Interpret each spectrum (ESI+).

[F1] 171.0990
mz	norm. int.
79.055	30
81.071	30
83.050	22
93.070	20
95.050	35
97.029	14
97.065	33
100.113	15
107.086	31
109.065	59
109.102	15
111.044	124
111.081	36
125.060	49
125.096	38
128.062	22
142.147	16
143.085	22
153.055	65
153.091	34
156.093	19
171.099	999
Small ions: 125.060 C7H9O2+, 111.044 C6H7O2+, 97.065 C6H9O+, 97.029 C5H5O2+, 95.050 C6H7O+. RT = 3.2 min

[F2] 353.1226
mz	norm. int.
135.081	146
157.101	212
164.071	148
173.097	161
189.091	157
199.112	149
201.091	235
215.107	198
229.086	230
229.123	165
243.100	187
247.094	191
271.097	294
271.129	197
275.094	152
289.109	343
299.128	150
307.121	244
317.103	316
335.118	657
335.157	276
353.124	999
The ion is C17H21O8+. Confidence 0.91. RT = 3.6 min.
Peak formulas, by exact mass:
135.081 = C9H11O+
157.101 = C12H13+
173.097 = C12H13O+
189.091 = C12H13O2+
199.112 = C14H15O+
201.091 = C13H13O2+
215.107 = C14H15O2+
229.086 = C14H13O3+
229.123 = C15H17O2+
271.097 = C16H15O4+
317.103 = C17H17O6+
353.124 = C17H21O8+ (precursor)

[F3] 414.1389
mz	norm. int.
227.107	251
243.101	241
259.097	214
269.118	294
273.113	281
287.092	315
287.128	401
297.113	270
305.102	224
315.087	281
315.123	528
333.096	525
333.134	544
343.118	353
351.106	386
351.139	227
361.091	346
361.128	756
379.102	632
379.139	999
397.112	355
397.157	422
C18H24NO10+; most likely C18H20O10 as [M+NH4]+. No structure assigned. RT = 3.6 min

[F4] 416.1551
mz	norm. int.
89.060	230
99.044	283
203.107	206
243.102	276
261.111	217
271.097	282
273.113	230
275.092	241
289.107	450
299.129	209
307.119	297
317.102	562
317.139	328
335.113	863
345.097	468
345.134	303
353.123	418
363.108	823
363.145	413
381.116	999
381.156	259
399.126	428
C18H26NO10+; most likely C18H22O10 as [M+NH4]+. No structure assigned. Confidence 0.98. RT = 3.5 min.
Peak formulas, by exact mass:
89.060 = C4H9O2+
99.044 = C5H7O2+
203.107 = C13H15O2+
243.102 = C15H15O3+
271.097 = C16H15O4+
273.113 = C16H17O4+
275.092 = C15H15O5+
289.107 = C16H17O5+
307.119 = C16H19O6+
317.102 = C17H17O6+
335.113 = C17H19O7+
345.097 = C18H17O7+
353.123 = C17H21O8+
363.108 = C18H19O8+

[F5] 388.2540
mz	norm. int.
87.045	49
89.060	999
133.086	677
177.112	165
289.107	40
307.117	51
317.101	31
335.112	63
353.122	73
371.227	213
[M+NH4]+ of C16H34O9; probably Octaethylene glycol, OCCOCCOCCOCCOCCOCCOCCOCCO or a near isomer. Confidence 0.85. RT = 3.5 min.
Candidates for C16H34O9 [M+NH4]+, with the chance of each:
Octaethylene glycol, OCCOCCOCCOCCOCCOCCOCCOCCO 0.48
other 0.52
Peak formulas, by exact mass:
87.045 = C4H7O2+
89.060 = C4H9O2+
133.086 = C6H13O3+
177.112 = C8H17O4+
371.227 = C16H35O9+

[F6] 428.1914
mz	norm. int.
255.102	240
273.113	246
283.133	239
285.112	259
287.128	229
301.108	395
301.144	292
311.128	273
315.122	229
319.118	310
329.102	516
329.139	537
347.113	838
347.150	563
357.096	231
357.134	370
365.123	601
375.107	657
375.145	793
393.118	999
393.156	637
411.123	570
C20H30NO9+; most likely C20H26O9 as [M+NH4]+. No structure assigned. Confidence 0.95. RT = 3.9 min.
Peak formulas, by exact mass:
283.133 = C18H19O3+
285.112 = C17H17O4+
287.128 = C17H19O4+
301.108 = C17H17O5+
301.144 = C18H21O4+
311.128 = C19H19O4+
319.118 = C17H19O6+
329.102 = C18H17O6+
329.139 = C19H21O5+
347.113 = C18H19O7+
347.150 = C19H23O6+
357.134 = C20H21O6+
365.123 = C18H21O8+
375.145 = C20H23O7+
393.156 = C20H25O8+

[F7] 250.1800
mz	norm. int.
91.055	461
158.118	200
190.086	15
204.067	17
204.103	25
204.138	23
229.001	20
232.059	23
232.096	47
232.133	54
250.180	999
C15H24NO2+; most likely C15H23NO2 as [M+H]+. No structure assigned. A better scan would help confirm this. Confidence 0.81. RT = 3.5 min.
Candidates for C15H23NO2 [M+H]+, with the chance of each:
6-(1-phenylpropan-2-ylamino)hexanoic acid, CC(Cc1ccccc1)NCCCCCC(=O)O 0.47
4-methyl-2-(1-phenylpropan-2-ylamino)pentanoic acid, CC(C)CC(NC(C)Cc1ccccc1)C(=O)O 0.04
other 0.49
Peak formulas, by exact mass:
91.055 = C7H7+
158.118 = C8H16NO2+
204.138 = C13H18NO+
250.180 = C15H24NO2+ (precursor)

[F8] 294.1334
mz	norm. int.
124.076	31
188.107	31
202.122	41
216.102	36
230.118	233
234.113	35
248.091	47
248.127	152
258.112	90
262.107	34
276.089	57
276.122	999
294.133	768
C15H20NO5+; most likely C15H19NO5 as [M+H]+. No structure assigned. RT = 3.6 min

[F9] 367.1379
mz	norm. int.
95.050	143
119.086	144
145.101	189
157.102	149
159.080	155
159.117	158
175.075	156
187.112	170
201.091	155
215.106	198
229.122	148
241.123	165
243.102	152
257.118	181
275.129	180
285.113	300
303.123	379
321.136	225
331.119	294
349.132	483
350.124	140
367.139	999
C18H23O8+; most likely C18H22O8 as [M+H]+. No structure assigned. Confidence 0.93. RT = 3.9 min.
Peak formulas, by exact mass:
95.050 = C6H7O+
119.086 = C9H11+
145.101 = C11H13+
157.102 = C12H13+
159.080 = C11H11O+
159.117 = C12H15+
175.075 = C11H11O2+
187.112 = C13H15O+
241.123 = C16H17O2+
243.102 = C15H15O3+
257.118 = C16H17O3+
275.129 = C16H19O4+
285.113 = C17H17O4+
303.123 = C17H19O5+
331.119 = C18H19O6+
367.139 = C18H23O8+ (precursor)

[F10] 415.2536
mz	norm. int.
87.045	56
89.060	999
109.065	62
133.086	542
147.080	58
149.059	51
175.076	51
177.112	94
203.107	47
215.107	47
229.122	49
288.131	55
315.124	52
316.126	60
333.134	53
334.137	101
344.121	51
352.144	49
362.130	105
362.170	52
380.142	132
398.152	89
Likely Nonaethylene glycol, OCCOCCOCCOCCOCCOCCOCCOCCOCCO (C18H38O10, [M+H]+). A better scan would help confirm this. Confidence 0.77. RT = 3.9 min.
Candidates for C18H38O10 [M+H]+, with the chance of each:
Nonaethylene glycol, OCCOCCOCCOCCOCCOCCOCCOCCOCCO 0.77
COCOCOCCCOCOCCCOCOCCCOCCOCCO 0.03
other 0.20
Peak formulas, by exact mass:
87.045 = C4H7O2+
89.060 = C4H9O2+ (piece *CCOCCO)
109.065 = C7H9O+
133.086 = C6H13O3+ (piece *CCOCCOCCO)
147.080 = C10H11O+
149.059 = C9H9O2+
175.076 = C11H11O2+
177.112 = C8H17O4+ (piece *CCOCCOCCOCCO)
203.107 = C13H15O2+
215.107 = C14H15O2+

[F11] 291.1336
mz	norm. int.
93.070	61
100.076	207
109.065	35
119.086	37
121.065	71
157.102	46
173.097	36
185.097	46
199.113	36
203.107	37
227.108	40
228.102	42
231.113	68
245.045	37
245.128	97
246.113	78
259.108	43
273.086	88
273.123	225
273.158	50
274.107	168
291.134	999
The ion is C15H19N2O4+. Confidence 0.98. RT = 3.4 min.
Candidates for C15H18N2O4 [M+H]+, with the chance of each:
2-(butanoylamino)-3-(5-hydroxy-1H-indol-3-yl)propanoic acid, CCCC(=O)NC(Cc1c[nH]c2ccc(O)cc12)C(=O)O 0.07
COc1ccc2[nH]cc(CCNC(=O)CCC(=O)O)c2c1 0.03
other 0.90
Peak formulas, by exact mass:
93.070 = C7H9+
100.076 = C5H10NO+
109.065 = C7H9O+
119.086 = C9H11+
121.065 = C8H9O+
157.102 = C12H13+
173.097 = C12H13O+
185.097 = C13H13O+
199.113 = C14H15O+
203.107 = C13H15O2+
228.102 = C14H14NO2+
231.113 = C13H15N2O2+
246.113 = C14H16NO3+
259.108 = C14H15N2O3+
274.107 = C15H16NO4+
291.134 = C15H19N2O4+ (precursor)

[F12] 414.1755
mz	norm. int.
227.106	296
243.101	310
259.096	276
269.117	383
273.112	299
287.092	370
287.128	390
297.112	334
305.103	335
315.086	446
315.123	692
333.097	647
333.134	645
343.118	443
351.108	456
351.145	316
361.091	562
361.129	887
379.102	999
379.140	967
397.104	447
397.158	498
C19H28NO9+; most likely C19H24O9 as [M+NH4]+. No structure assigned. Confidence 0.96. RT = 3.5 min.
Peak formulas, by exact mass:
269.117 = C17H17O3+
273.112 = C16H17O4+
287.092 = C16H15O5+
297.112 = C18H17O4+
305.103 = C16H17O6+
315.086 = C17H15O6+
315.123 = C18H19O5+
333.097 = C17H17O7+
333.134 = C18H21O6+
343.118 = C19H19O6+
351.108 = C17H19O8+
351.145 = C18H23O7+
361.129 = C19H21O7+
379.140 = C19H23O8+

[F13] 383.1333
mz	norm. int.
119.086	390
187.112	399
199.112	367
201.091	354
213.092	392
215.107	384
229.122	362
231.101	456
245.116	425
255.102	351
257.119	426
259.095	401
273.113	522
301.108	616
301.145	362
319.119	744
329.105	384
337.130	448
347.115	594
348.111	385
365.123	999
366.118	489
Mass differences fit H2O to 365.123, CH2O2 to 337.130, CH2O2 + H2O to 319.119. Small ions: 119.086 C9H11+. RT = 3.8 min

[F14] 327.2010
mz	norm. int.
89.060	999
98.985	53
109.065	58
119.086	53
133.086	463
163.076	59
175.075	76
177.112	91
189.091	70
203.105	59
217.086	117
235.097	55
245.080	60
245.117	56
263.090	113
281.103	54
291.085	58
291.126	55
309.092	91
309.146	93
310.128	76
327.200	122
[M+H]+ of C14H30O8; a weak lead is heptaethylene glycol, OCCOCCOCCOCCOCCOCCOCCO or something close to it. Confidence 0.68. RT = 3.4 min.
Candidates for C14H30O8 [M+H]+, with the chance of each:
heptaethylene glycol, OCCOCCOCCOCCOCCOCCOCCO 0.14
other 0.86
Peak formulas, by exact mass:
89.060 = C4H9O2+
109.065 = C7H9O+
119.086 = C9H11+
133.086 = C6H13O3+
163.076 = C10H11O2+
175.075 = C11H11O2+
177.112 = C8H17O4+
327.200 = C14H31O8+ (precursor)

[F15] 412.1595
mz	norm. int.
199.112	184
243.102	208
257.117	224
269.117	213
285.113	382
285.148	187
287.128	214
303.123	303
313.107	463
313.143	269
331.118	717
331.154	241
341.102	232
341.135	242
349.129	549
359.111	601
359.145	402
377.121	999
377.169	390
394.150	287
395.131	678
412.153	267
The ion is C19H26NO9+. Confidence 0.99. RT = 3.8 min.
Peak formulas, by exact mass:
199.112 = C14H15O+
243.102 = C15H15O3+
257.117 = C16H17O3+
269.117 = C17H17O3+
285.113 = C17H17O4+
285.148 = C18H21O3+
287.128 = C17H19O4+
303.123 = C17H19O5+
313.107 = C18H17O5+
331.118 = C18H19O6+
341.102 = C19H17O6+
349.129 = C18H21O7+
394.150 = C19H24NO8+

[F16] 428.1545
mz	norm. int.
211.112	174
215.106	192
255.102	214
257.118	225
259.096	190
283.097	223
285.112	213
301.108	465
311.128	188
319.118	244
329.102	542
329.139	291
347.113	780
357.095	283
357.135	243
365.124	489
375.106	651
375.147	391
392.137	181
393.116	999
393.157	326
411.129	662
C19H26NO10+; most likely C19H22O10 as [M+NH4]+. No structure assigned. Confidence 0.88. RT = 3.3 min.
Peak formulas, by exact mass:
211.112 = C15H15O+
255.102 = C16H15O3+
257.118 = C16H17O3+
259.096 = C15H15O4+
283.097 = C17H15O4+
285.112 = C17H17O4+
301.108 = C17H17O5+
319.118 = C17H19O6+
329.102 = C18H17O6+
347.113 = C18H19O7+
365.124 = C18H21O8+
392.137 = C19H22NO8+
411.129 = C19H23O10+

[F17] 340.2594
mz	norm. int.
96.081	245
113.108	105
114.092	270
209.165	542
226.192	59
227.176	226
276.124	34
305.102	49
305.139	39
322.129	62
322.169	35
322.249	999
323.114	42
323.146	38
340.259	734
Tentatively O=C1CCCCCNC(=O)CCCCCNC(=O)CCCCCN1 (C18H33N3O3, [M+H]+). Confidence 0.68. RT = 3.8 min.
Candidates, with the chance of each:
O=C1CCCCCNC(=O)CCCCCNC(=O)CCCCCN1 as [M+H]+ 0.68
6-[6-(6-aminohexanoylamino)hexanoylamino]hexanoic acid, NCCCCCC(=O)NCCCCCC(=O)NCCCCCC(=O)O as [M+H-H2O]+ 0.03
other 0.29
Peak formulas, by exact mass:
96.081 = C6H10N+
113.108 = C6H13N2+
114.092 = C6H12NO+
209.165 = C12H21N2O+
226.192 = C12H24N3O+
227.176 = C12H23N2O2+
322.249 = C18H32N3O2+
340.259 = C18H34N3O3+ (precursor)

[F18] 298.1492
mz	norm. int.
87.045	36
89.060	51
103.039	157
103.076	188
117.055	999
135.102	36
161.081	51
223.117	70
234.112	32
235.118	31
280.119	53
Tentatively COC(=O)COCCOCCOCCOCC(=O)O (C11H20O8, [M+NH4]+). Class: Carboxylic acids and derivatives. Confidence 0.55. RT = 3.5 min.
Candidates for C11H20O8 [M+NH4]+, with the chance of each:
COC(=O)COCCOCCOCCOCC(=O)O 0.55
other 0.45
Peak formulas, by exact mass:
89.060 = C4H9O2+
103.039 = C4H7O3+
103.076 = C5H11O2+
117.055 = C5H9O3+
161.081 = C7H13O4+

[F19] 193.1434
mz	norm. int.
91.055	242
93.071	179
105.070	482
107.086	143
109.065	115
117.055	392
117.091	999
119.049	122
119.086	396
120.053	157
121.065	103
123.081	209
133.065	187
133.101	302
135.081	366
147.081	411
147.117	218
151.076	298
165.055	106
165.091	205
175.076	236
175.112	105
C9H21O4+; most likely C9H20O4 as [M+H]+. No structure assigned. RT = 3.5 min

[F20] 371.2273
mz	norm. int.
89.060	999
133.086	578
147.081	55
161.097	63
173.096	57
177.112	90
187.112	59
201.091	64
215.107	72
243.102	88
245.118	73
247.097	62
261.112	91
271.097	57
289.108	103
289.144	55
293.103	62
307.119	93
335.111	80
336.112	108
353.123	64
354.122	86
Tentatively Octaethylene glycol, OCCOCCOCCOCCOCCOCCOCCOCCO (C16H34O9, [M+H]+). Confidence 0.62. RT = 3.7 min.
Candidates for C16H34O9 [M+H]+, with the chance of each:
Octaethylene glycol, OCCOCCOCCOCCOCCOCCOCCOCCO 0.62
other 0.38
Peak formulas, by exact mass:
89.060 = C4H9O2+
133.086 = C6H13O3+
147.081 = C10H11O+
161.097 = C11H13O+
173.096 = C12H13O+
177.112 = C8H17O4+
187.112 = C13H15O+
201.091 = C13H13O2+

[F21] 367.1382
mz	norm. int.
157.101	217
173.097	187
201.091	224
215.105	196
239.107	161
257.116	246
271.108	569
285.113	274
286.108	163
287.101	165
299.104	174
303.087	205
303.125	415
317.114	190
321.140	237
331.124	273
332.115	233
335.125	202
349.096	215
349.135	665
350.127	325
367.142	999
The ion is C18H23O8+. A better scan would help confirm this. RT = 3.4 min

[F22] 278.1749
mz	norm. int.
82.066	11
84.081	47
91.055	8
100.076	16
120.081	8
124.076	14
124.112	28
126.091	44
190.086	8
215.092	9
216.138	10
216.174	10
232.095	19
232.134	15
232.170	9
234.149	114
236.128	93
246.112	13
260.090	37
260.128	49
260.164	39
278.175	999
C16H24NO3+; most likely C16H23NO3 as [M+H]+. No structure assigned. Confidence 0.77. RT = 3.4 min.
Candidates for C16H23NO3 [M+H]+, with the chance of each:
Grandisine A, CC1CC(=O)C2=C(O1)C1C(CCN3CCCC13)OC2C 0.18
CC1CC2=C(C(=O)C3C(CCN4CCCC34)O2)C(C)O1 0.08
other 0.74
Peak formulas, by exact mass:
82.066 = C5H8N+
84.081 = C5H10N+
91.055 = C7H7+
100.076 = C5H10NO+
120.081 = C8H10N+
124.076 = C7H10NO+
124.112 = C8H14N+
126.091 = C7H12NO+
216.138 = C14H18NO+
232.134 = C14H18NO2+
232.170 = C15H22NO+
234.149 = C14H20NO2+
236.128 = C13H18NO3+
260.164 = C16H22NO2+
278.175 = C16H24NO3+ (precursor)

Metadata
Source given for the study: environmental samples
MS platform: Q Exactive
Preparation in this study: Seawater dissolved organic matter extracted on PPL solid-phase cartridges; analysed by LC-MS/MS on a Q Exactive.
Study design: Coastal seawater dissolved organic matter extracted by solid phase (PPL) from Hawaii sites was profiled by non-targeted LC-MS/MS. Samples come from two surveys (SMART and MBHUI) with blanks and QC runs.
Setting: coastal survey (SMART)
Material: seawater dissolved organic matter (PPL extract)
Extract: PPL solid phase extraction
Dataset: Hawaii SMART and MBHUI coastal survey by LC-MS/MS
